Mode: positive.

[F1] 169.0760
115.055 (13, C9H7+ (C2H2N2 lost)), 116.054 (2), 140.046 (1), 141.058 (1), 142.065 (4, C10H8N+ (HCN lost)), 143.065 (1), 167.056 (1), 169.076 (100, C11H9N2+ (precursor))
What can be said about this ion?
Tentatively Norharman, c1ccc2c(c1)[nH]c1cnccc12 (C11H8N2, [M+H]+). Likely class: Indoles and derivatives. (p = 0.58). Observed at 150 s.
Ranked candidates for C11H8N2 [M+H]+: Norharman, c1ccc2c(c1)[nH]c1cnccc12 58%; 5-Carboline, c1ccc2c(c1)[nH]c1ccncc12 5%; none of these 37%

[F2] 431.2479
102.059 (19), 116.072 (8, C5H10NO2+), 129.103 (11, C6H13N2O+), 132.104 (29), 133.093 (7), 143.115 (8), 152.066 (7, C3H10N3O4+), 155.085 (7, C12H11+), 156.101 (12, C8H14NO2+), 157.058 (7), 171.111 (11, C8H15N2O2+), 173.094 (26), 174.084 (10), 178.058 (7), 183.077 (8, C8H11N2O3+), 183.115 (12, C14H15+), 183.149 (9, C10H19N2O+), 185.073 (12, C11H9N2O+), 185.127 (9, C9H17N2O2+), 185.160 (10), 187.113 (8, C13H15O+), 200.111 (8), 201.093 (28), 201.122 (100, C9H17N2O3+), 202.084 (7), 202.126 (8), 203.137 (30, C9H19N2O3+), 210.154 (7), 211.134 (7, C12H19O3+), 215.140 (28), 217.116 (10, C9H17N2O4+), 229.119 (59, C10H17N2O4+), 230.115 (15), 230.156 (7, C15H20NO+), 243.132 (14, C11H19N2O4+), 301.141 (7)
Which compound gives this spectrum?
Ion formula probably C19H35N4O7+. The call may need more than this one scan. (p = 0.54). Observed at 145 s.

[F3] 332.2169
98.026 (5), 101.030 (5), 101.072 (10, C4H9N2O+), 102.096 (4), 110.059 (5, C6H8NO+), 110.099 (6), 112.108 (5), 120.082 (10, C8H10N+), 121.082 (6), 123.094 (4), 124.102 (4), 126.124 (6), 128.074 (4), 128.103 (17), 129.106 (14), 130.090 (7), 137.066 (4), 141.063 (6), 143.122 (8), 155.093 (4), 155.129 (4), 168.075 (6, C7H10N3O2+), 169.074 (8), 170.116 (4, C9H16NO2+), 173.126 (100, C8H17N2O2+), 174.128 (7), 187.146 (48), 188.151 (6), 191.045 (4), 198.061 (4), 201.123 (5, C9H17N2O3+), 225.094 (4), 231.167 (8, C11H23N2O3+), 259.071 (4), 267.101 (4), 271.102 (4)
Identity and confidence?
Ion formula probably C15H30N3O5+. A better scan would help confirm this. (p = 0.75). Observed at 144 s.
Ranked candidates for C15H29N3O5 [M+H]+: Ser-Ile-Ile, CCC(C)C(NC(=O)C(NC(=O)C(N)CO)C(C)CC)C(=O)O 10%; Thr-Val-Leu, CC(C)CC(NC(=O)C(NC(=O)C(N)C(C)O)C(C)C)C(=O)O 9%; Ser-Leu-Leu, CC(C)CC(NC(=O)C(CC(C)C)NC(=O)C(N)CO)C(=O)O 6%; Ser-Ile-Leu, CCC(C)C(NC(=O)C(N)CO)C(=O)NC(CC(C)C)C(=O)O 4%; Ser-Leu-Ile, CCC(C)C(NC(=O)C(CC(C)C)NC(=O)C(N)CO)C(=O)O 4%; none of these 67%

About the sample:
Source given for the study: animalia
Mass spectrometer: maXis
Preparation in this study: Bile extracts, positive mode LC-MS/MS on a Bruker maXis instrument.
Sample: method: positive mode LC-MS/MS, maXis; material: bile
Data set: Bile Extracts from over 1600 animals Positive mode
Repository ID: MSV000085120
